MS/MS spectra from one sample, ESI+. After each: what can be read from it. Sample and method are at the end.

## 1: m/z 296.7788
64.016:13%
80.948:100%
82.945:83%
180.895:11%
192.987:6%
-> Reads as inorganic or metal-containing ion. (p = 0.80). Observed at 19 s.

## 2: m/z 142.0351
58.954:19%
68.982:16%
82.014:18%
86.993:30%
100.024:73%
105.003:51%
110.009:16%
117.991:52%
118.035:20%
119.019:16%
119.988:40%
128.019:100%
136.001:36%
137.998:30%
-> Probably not a sample metabolite as such: magnesium adduct ion, MgC4H8NO3+. (p = 0.70). Observed at 20 s.

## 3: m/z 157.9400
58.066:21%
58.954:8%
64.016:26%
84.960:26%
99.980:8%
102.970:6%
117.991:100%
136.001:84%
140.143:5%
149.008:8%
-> Unassigned. Observed at 20 s.

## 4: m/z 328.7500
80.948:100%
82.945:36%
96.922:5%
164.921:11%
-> Reads as inorganic or metal-containing ion. (p = 0.80). Observed at 20 s.

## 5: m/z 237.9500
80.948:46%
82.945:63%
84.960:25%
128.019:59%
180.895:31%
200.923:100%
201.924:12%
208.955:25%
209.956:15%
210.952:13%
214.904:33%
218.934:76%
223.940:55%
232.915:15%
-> Reads as inorganic or metal-containing ion. (p = 0.80). Observed at 20 s.

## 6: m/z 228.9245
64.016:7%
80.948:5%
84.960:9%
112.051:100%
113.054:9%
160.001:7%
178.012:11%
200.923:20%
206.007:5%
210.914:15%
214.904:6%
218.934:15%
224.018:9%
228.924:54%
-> Reads as inorganic or metal-containing ion. (p = 0.80). Observed at 21 s.

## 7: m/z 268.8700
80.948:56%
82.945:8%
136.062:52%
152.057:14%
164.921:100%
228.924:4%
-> Reads as inorganic or metal-containing ion. A better scan would help confirm this. (p = 0.78). Observed at 21 s.

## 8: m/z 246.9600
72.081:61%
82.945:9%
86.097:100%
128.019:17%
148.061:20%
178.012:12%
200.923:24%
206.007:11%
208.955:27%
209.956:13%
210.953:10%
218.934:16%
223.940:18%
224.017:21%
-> Reads as inorganic or metal-containing ion. A better scan would help confirm this. (p = 0.78). Observed at 21 s.

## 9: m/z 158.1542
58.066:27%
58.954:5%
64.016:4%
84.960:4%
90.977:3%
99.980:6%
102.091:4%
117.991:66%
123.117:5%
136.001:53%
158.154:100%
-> Ion formula probably C9H20NO+. Observed at 22 s.

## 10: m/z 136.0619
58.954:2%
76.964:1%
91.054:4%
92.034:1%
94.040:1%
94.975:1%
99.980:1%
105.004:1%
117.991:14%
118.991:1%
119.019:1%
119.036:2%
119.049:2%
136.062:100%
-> Composition C5H6N5+; not identified further. Observed at 22 s.

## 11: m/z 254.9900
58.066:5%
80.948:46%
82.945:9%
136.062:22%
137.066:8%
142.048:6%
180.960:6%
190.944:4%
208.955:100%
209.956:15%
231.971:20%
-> Reads as inorganic or metal-containing ion. (p = 0.80). Observed at 22 s.

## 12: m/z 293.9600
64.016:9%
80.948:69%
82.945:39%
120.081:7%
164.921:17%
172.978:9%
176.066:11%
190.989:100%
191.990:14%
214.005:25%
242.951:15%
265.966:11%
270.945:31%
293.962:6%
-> Reads as inorganic or metal-containing ion. (p = 0.80). Observed at 23 s.

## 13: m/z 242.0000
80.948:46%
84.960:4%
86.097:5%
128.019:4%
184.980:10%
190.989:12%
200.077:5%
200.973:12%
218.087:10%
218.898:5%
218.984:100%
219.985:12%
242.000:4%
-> Reads as inorganic or metal-containing ion. (p = 0.80). Observed at 23 s.

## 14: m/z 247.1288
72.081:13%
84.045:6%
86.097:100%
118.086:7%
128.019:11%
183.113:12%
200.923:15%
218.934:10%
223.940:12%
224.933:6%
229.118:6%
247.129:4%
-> Ion C10H19N2O5+, likely [M+H]+ of C10H18N2O5; structure open. Likely class: Carboxylic acids and derivatives. A better scan would help confirm this. (p = 0.93). Observed at 24 s.
Possible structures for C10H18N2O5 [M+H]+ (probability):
  Ile-Asp, CCC(C)C(N)C(=O)NC(CC(=O)O)C(=O)O 0.11
  Leu-Asp, CC(C)CC(N)C(=O)NC(CC(=O)O)C(=O)O 0.10
  Asp-Ile, CCC(C)C(NC(=O)C(N)CC(=O)O)C(=O)O 0.06
  not listed 0.73
Peak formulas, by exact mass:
  72.081 C4H10N+
  84.045 C4H6NO+
  86.097 C5H12N+
  118.086 C5H12NO2+
  183.113 C9H15N2O2+ (CH2O2 + H2O lost)
  229.118 C10H17N2O4+ (H2O lost)
  247.129 C10H19N2O5+ precursor

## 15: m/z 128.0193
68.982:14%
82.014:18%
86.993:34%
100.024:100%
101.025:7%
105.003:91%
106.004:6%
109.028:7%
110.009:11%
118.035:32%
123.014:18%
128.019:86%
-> Probably not a sample metabolite as such: magnesium adduct ion, MgC3H6NO3+. (p = 0.73). Observed at 24 s.

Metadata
Source given for the study: environmental samples
Instrument: Q Exactive
Preparation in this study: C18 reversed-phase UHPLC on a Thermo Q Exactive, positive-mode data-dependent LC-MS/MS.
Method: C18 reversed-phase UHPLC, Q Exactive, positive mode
Project: EMP 500 Metabolomics
Tags: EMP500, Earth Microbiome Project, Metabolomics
